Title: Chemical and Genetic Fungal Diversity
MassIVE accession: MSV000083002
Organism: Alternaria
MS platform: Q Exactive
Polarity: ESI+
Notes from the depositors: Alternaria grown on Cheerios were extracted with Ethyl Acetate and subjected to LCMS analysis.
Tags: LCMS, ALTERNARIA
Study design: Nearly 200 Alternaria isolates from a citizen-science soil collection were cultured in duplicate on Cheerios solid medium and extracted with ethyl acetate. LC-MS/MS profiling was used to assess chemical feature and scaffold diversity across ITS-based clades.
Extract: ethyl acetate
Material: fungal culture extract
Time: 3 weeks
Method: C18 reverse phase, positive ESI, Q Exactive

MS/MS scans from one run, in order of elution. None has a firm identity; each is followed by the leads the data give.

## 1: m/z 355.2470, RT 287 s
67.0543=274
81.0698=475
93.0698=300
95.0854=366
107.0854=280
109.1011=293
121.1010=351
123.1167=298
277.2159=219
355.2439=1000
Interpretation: By mass alone: 123.1167 C9H15+, 109.1011 C8H13+, 107.0854 C8H11+, 95.0854 C7H11+, 93.0698 C7H9+, 81.0698 C6H9+, 67.0543 C5H7+.

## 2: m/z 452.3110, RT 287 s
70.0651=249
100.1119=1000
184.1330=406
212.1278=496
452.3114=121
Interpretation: Likely formula C24H41N3O5 ([M+H]+, ion C24H42N3O5+). Likely class: Peptidomimetics.
Peak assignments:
  70.0651: C4H8N+
  100.1119: C6H14N+
  184.1330: C10H18NO2+
  212.1278: C11H18NO3+
  452.3114: C24H42N3O5+ (precursor)

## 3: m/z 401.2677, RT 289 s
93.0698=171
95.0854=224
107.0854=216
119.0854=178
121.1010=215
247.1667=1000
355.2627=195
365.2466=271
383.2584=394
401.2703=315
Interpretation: Composition C25H37O4+; not identified further.
Peak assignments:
  93.0698: C7H9+
  95.0854: C7H11+
  107.0854: C8H11+
  119.0854: C9H11+
  355.2627: C24H35O2+ loss of CH2O2
  365.2466: C25H33O2+ loss of 2 H2O
  383.2584: C25H35O3+ loss of H2O
  401.2703: C25H37O4+ (precursor)

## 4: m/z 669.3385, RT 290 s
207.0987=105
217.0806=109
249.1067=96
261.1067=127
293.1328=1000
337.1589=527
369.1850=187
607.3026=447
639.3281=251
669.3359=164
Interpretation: Best ion formula, uncertain: C24H46N12NaO9+.
Peak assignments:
  249.1067: C8H14N6NaO2+
  261.1067: C9H14N6NaO2+
  337.1589: C12H22N6NaO4+
  607.3026: C22H40N12NaO7+ loss of C2H6O2
  639.3281: C23H44N12NaO8+ loss of CH2O
  669.3359: C24H46N12NaO9+ (precursor)
Structure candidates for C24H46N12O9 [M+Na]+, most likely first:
  COCN(COC)c1nc(NCOCNc2nc(N(COC)COC)nc(N(COC)COC)n2)nc(N(COC)COC)n1: 18%
  other: 82%

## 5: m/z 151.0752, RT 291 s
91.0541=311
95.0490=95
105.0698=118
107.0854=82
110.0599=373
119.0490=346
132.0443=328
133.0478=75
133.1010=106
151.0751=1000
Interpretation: Composition C9H11O2+; not identified further.
Peak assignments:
  91.0541: C7H7+ loss of C2H4O2
  95.0490: C6H7O+ loss of C3H4O
  105.0698: C8H9+ loss of CH2O2
  107.0854: C8H11+ loss of CO2
  119.0490: C8H7O+ loss of CH4O
  151.0751: C9H11O2+ (precursor)
Structure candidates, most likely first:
  2-Methoxy-4-vinylphenol, C=Cc1ccc(O)c(OC)c1 as [M+H]+: 8%
  4-(1-hydroxyethyl)-2-methoxyphenol, COc1cc(C(C)O)ccc1O as [M+H-H2O]+: 5%
  other: 87%

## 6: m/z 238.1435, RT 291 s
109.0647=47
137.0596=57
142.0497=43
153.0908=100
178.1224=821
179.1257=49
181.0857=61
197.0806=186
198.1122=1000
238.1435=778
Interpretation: Best ion formula, uncertain: C13H20NO3+.
Peak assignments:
  109.0647: C7H9O+
  137.0596: C8H9O2+
  142.0497: C6H8NO3+ loss of C7H12
  153.0908: C9H13O2+ loss of C4H7NO
  178.1224: C11H16NO+ loss of C2H4O2
  181.0857: C10H13O3+ loss of C3H7N
  198.1122: C10H16NO3+ loss of C3H4
  238.1435: C13H20NO3+ (precursor)

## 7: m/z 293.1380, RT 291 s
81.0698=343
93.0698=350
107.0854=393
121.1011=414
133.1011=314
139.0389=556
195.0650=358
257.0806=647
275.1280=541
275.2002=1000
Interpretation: Composition C16H21O5+; not identified further.
Peak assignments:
  81.0698: C6H9+
  93.0698: C7H9+
  107.0854: C8H11+
  133.1011: C10H13+
  139.0389: C7H7O3+
  195.0650: C10H11O4+ loss of C6H10O
  275.1280: C16H19O4+ loss of H2O

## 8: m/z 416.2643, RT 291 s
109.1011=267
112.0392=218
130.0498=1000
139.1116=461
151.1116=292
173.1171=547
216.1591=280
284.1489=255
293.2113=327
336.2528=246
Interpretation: Likely formula C21H37NO7 ([M+H]+, ion C21H38NO7+). A better scan would help confirm this.
Peak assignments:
  109.1011: C8H13+
  112.0392: C5H6NO2+
  130.0498: C5H8NO3+
  139.1116: C9H15O+
  151.1116: C10H15O+
  173.1171: C9H17O3+
  216.1591: C11H22NO3+
  284.1489: C14H22NO5+
  293.2113: C18H29O3+
  336.2528: C20H34NO3+ loss of CH4O4

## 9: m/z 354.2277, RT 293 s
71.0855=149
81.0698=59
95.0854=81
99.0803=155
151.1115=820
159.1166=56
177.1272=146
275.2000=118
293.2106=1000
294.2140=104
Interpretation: Best ion formula, uncertain: C19H32NO5+.
Peak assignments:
  71.0855: C5H11+
  81.0698: C6H9+
  95.0854: C7H11+
  99.0803: C6H11O+
  151.1115: C10H15O+
  159.1166: C12H15+
  177.1272: C12H17O+
  275.2000: C18H27O2+ loss of CH5NO3
  293.2106: C18H29O3+ loss of CH3NO2

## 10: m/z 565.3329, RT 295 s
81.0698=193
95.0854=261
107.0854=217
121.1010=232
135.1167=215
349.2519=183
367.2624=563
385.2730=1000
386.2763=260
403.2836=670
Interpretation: By mass alone: 135.1167 C10H15+, 107.0854 C8H11+, 95.0854 C7H11+, 81.0698 C6H9+.

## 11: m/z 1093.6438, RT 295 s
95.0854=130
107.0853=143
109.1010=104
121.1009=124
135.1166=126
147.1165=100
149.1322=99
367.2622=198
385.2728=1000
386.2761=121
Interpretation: By mass alone: 149.1322 C11H17+, 147.1165 C11H15+, 135.1166 C10H15+, 109.1010 C8H13+, 107.0853 C8H11+, 95.0854 C7H11+.

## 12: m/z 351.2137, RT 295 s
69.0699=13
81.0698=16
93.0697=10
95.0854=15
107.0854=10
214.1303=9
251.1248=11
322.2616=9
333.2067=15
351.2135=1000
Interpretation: Best ion formula, uncertain: C18H32NaO5+.
Peak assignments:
  69.0699: C5H9+
  81.0698: C6H9+
  93.0697: C7H9+
  95.0854: C7H11+
  107.0854: C8H11+
  251.1248: C12H20NaO4+
  351.2135: C18H32NaO5+ (precursor)

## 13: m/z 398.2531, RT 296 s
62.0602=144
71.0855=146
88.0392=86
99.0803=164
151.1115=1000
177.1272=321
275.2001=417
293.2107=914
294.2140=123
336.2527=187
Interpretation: Likely formula C21H35NO6 ([M+H]+, ion C21H36NO6+).
Peak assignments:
  62.0602: C2H8NO+
  71.0855: C5H11+
  88.0392: C3H6NO2+
  99.0803: C6H11O+
  151.1115: C10H15O+
  177.1272: C12H17O+
  275.2001: C18H27O2+
  293.2107: C18H29O3+
  336.2527: C20H34NO3+ loss of CH2O3

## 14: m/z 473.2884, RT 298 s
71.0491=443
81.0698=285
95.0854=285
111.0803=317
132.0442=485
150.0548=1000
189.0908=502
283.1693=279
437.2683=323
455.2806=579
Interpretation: Mass differences fit 2 H2O to 437.2683. By mass alone: 111.0803 C7H11O+, 95.0854 C7H11+, 81.0698 C6H9+, 71.0491 C4H7O+.

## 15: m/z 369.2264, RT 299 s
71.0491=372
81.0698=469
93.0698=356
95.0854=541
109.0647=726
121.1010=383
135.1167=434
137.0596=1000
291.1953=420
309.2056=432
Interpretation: Likely formula C20H32O6 ([M+H]+, ion C20H33O6+).
Peak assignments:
  71.0491: C4H7O+
  81.0698: C6H9+
  93.0698: C7H9+
  95.0854: C7H11+
  109.0647: C7H9O+
  135.1167: C10H15+
  137.0596: C8H9O2+
  291.1953: C18H27O3+ loss of C2H6O3
  309.2056: C18H29O4+ loss of C2H4O2

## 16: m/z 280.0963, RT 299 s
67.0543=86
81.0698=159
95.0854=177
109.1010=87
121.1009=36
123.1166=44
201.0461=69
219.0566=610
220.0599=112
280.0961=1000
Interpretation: Best ion formula, uncertain: C18H16OP+. The selected precursor is its M+1 isotope peak.

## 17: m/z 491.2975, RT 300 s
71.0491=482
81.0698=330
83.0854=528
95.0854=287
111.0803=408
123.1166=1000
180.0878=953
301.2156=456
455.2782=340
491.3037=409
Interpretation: Best ion formula, uncertain: C28H43O7+. Another ion of the same compound would help confirm this.
Peak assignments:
  71.0491: C4H7O+
  81.0698: C6H9+
  83.0854: C6H11+
  95.0854: C7H11+
  111.0803: C7H11O+
  123.1166: C9H15+
  301.2156: C20H29O2+
  455.2782: C28H39O5+ loss of 2 H2O
  491.3037: C28H43O7+ (precursor)

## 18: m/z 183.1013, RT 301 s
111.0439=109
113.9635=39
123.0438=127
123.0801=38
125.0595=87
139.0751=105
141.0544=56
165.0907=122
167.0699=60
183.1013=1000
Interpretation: Likely formula C10H14O3 ([M+H]+, ion C10H15O3+).
Peak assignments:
  111.0439: C6H7O2+ loss of C4H8O
  123.0438: C7H7O2+ loss of C3H8O
  123.0801: C8H11O+ loss of C2H4O2
  125.0595: C7H9O2+ loss of C3H6O
  139.0751: C8H11O2+ loss of C2H4O
  141.0544: C7H9O3+ loss of C3H6
  165.0907: C10H13O2+ loss of H2O
  167.0699: C9H11O3+ loss of CH4
  183.1013: C10H15O3+ (precursor)

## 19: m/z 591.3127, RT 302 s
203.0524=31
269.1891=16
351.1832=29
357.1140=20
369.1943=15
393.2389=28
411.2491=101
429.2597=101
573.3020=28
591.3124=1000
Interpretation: Likely formula C30H48O10 ([M+Na]+, ion C30H48NaO10+).
Peak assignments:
  203.0524: C6H12NaO6+
  269.1891: C19H25O+
  357.1140: C14H22NaO9+
  393.2389: C24H34NaO3+
  411.2491: C24H36NaO4+
  429.2597: C24H38NaO5+
  573.3020: C30H46NaO9+ loss of H2O
  591.3124: C30H48NaO10+ (precursor)

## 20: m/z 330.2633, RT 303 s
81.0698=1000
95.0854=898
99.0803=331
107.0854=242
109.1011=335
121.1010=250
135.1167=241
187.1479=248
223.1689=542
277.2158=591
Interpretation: Likely formula C18H32O4 ([M+NH4]+, ion C18H36NO4+).
Peak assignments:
  81.0698: C6H9+
  95.0854: C7H11+
  99.0803: C6H11O+
  107.0854: C8H11+
  109.1011: C8H13+
  135.1167: C10H15+
  277.2158: C18H29O2+ loss of 2 H2O + NH3

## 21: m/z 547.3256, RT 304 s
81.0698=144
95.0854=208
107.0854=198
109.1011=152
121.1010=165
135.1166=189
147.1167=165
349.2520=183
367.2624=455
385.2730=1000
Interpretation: Likely formula C31H46O8 ([M+H]+, ion C31H47O8+).
Peak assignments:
  81.0698: C6H9+
  95.0854: C7H11+
  107.0854: C8H11+
  109.1011: C8H13+
  135.1166: C10H15+
  147.1167: C11H15+
  349.2520: C25H33O+
  367.2624: C25H35O2+
  385.2730: C25H37O3+

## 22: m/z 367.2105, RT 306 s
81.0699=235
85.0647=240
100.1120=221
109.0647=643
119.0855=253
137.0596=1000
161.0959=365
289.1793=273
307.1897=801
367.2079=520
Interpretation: Mass differences fit C2H4O2 to 307.1897. By mass alone: 137.0596 C8H9O2+, 119.0855 C9H11+, 109.0647 C7H9O+, 100.1120 C6H14N+, 85.0647 C5H9O+, 81.0699 C6H9+.

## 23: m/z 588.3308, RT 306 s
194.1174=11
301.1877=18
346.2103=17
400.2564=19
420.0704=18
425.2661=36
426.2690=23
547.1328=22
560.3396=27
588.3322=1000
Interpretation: Unknown.

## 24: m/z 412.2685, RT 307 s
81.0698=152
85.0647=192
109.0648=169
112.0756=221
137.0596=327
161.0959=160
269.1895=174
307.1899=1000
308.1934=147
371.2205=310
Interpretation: Composition C22H38NO6+; not identified further. A better scan would help confirm this.
Peak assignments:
  81.0698: C6H9+
  85.0647: C5H9O+
  109.0648: C7H9O+
  137.0596: C8H9O2+
  161.0959: C11H13O+
  269.1895: C19H25O+
  307.1899: C18H27O4+

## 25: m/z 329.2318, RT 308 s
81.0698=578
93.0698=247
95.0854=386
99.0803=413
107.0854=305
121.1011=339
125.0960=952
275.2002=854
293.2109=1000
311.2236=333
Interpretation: Mass differences fit 2 H2O to 293.2109, 3 H2O to 275.2002. By mass alone: 125.0960 C8H13O+, 107.0854 C8H11+, 99.0803 C6H11O+, 95.0854 C7H11+, 93.0698 C7H9+, 81.0698 C6H9+.

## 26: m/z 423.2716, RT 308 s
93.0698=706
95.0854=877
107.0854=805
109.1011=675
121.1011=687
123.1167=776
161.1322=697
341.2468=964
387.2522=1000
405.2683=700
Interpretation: Best ion formula, uncertain: C22H40NaO6+. Another ion of the same compound would help confirm this.
Peak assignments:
  93.0698: C7H9+
  95.0854: C7H11+
  107.0854: C8H11+
  109.1011: C8H13+
  123.1167: C9H15+
  161.1322: C12H17+

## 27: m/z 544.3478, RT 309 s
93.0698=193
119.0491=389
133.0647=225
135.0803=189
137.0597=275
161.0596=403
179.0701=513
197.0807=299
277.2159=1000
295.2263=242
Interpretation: By mass alone: 137.0597 C8H9O2+, 135.0803 C9H11O+, 93.0698 C7H9+.

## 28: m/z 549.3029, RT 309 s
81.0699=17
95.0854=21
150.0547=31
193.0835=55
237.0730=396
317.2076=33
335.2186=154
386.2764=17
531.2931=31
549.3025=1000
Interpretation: Best ion formula, uncertain: C28H46NaO9+.
Peak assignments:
  81.0699: C6H9+
  95.0854: C7H11+
  193.0835: C9H14NaO3+
  237.0730: C10H14NaO5+
  317.2076: C18H30NaO3+
  335.2186: C18H32NaO4+
  531.2931: C28H44NaO8+ loss of H2O
  549.3025: C28H46NaO9+ (precursor)
Structure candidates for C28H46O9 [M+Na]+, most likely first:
  Butyrolactol A, CC(CC=CC=CCCC=CC=CCCC(C)(C)C)C(O)C(O)C(O)C(O)C(O)C1OC(=O)C(O)C1O: 31%
  other: 69%

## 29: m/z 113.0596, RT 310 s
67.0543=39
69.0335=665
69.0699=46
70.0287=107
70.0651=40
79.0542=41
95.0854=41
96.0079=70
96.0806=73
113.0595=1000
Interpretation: [M+H-H2O]+ of C6H10O3; best candidate, uncertain: (Hydroxyethyl)methacrylate, C=C(C)C(=O)OCCO.
Peak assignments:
  67.0543: C5H7+ loss of CH2O2
  69.0335: C4H5O+ loss of C2H4O
  69.0699: C5H9+ loss of CO2
  113.0595: C6H9O2+ (precursor)
Structure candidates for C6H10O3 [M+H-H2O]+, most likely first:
  (Hydroxyethyl)methacrylate, C=C(C)C(=O)OCCO: 66%
  other: 34%

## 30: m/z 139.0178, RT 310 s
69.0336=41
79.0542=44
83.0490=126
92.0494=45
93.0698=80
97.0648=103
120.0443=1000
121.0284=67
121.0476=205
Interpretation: Reads as calcium adduct ion (CaC4H7N2O+). A better scan would help confirm this.
